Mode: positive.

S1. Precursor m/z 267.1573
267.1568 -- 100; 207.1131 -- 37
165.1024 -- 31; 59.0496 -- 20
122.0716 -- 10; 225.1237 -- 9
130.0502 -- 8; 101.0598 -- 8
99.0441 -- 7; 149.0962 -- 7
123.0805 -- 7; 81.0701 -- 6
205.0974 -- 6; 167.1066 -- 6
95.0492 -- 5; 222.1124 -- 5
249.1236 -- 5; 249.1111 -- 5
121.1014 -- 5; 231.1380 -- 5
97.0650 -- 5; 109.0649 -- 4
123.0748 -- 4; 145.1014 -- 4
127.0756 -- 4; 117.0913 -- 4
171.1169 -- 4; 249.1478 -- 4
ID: Ion formula probably C13H24NaO4+. This scan alone may not settle the call. Elutes at 2.7 min.

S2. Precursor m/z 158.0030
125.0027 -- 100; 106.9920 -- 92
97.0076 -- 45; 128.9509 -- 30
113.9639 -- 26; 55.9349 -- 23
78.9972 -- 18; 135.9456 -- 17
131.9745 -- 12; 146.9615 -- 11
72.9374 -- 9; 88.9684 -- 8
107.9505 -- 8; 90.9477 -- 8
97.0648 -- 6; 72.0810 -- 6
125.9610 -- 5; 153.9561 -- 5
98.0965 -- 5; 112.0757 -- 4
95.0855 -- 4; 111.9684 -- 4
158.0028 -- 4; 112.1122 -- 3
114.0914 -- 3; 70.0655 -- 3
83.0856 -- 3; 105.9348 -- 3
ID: Probably not a sample metabolite as such: iron adduct ion, FeC5H10O2+. This scan alone may not settle the call. Elutes at 2.9 min.

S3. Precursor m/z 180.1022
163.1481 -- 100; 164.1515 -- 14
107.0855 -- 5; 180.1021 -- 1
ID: The ion is C10H14NO2+. This scan alone may not settle the call. Much of the strong signal is not assigned to this ion. Elutes at 3.0 min.
